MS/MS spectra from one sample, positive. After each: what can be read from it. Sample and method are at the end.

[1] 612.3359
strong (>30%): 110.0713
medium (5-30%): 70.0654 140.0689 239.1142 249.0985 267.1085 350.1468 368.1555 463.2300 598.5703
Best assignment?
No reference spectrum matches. No formula scored well. Fragments with one fitting formula: 110.0713 C5H8N3+, 70.0654 C4H8N+. It comes off at 2.8 min.

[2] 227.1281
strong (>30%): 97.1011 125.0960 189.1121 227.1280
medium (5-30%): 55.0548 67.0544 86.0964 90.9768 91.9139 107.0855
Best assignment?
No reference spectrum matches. No formula scored well. Fragments with one fitting formula: 125.0960 C8H13O+, 107.0855 C8H11+, 97.1011 C7H13+, 86.0964 C5H12N+, 67.0544 C5H7+, 55.0548 C4H7+. It comes off at 3.1 min.

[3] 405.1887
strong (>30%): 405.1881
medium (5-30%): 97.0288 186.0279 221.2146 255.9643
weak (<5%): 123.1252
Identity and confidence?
Best ion formula, uncertain: C20H30NaO7+. It comes off at 3.7 min.

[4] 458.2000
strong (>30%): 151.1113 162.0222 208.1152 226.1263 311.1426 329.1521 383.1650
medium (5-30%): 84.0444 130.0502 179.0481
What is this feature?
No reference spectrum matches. No formula scored well. Fragments with one fitting formula: 130.0502 C5H8NO3+, 84.0444 C4H6NO+. It comes off at 3.7 min.

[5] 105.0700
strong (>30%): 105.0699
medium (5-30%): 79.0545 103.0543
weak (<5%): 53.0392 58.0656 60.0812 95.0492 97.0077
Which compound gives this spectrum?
Composition C8H9+; not identified further. It comes off at 3.9 min.

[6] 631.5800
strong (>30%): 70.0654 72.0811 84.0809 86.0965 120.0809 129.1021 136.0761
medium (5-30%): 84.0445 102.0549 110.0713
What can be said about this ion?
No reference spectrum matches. Tentative formulas, best first: C37H79N2O3S+, score 0.19. Fragments with one fitting formula: 136.0761 C8H10NO+, 129.1021 C6H13N2O+, 120.0809 C8H10N+, 110.0713 C5H8N3+, 102.0549 C4H8NO2+, 86.0965 C5H12N+, 84.0809 C5H10N+, 84.0445 C4H6NO+, 72.0811 C4H10N+, 70.0654 C4H8N+. It comes off at 4.3 min.

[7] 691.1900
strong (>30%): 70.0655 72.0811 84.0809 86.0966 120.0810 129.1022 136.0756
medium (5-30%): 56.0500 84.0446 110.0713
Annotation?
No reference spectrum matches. Tentative formulas, best first: C21H35N6O20+, score 0.28. Fragments with one fitting formula: 136.0756 C8H10NO+, 129.1022 C6H13N2O+, 120.0810 C8H10N+, 110.0713 C5H8N3+, 86.0966 C5H12N+, 84.0809 C5H10N+, 84.0446 C4H6NO+, 72.0811 C4H10N+, 70.0655 C4H8N+, 56.0500 C3H6N+. It comes off at 4.4 min.

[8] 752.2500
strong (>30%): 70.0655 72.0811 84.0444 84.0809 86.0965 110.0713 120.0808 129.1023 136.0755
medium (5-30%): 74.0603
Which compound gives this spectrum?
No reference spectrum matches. No formula scored well. Fragments with one fitting formula: 136.0755 C8H10NO+, 129.1023 C6H13N2O+, 120.0808 C8H10N+, 110.0713 C5H8N3+, 86.0965 C5H12N+, 84.0809 C5H10N+, 84.0444 C4H6NO+, 74.0603 C3H8NO+, 72.0811 C4H10N+, 70.0655 C4H8N+. It comes off at 4.5 min.

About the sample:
Sample origin: Mus musculus
Instrument: Q Exactive
Preparation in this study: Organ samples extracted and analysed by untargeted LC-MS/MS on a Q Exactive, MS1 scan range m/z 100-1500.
Material: thymus
Sex: female
Dataset: ABX 3D Mouse Plates 22-28
Keywords: 3DMouse
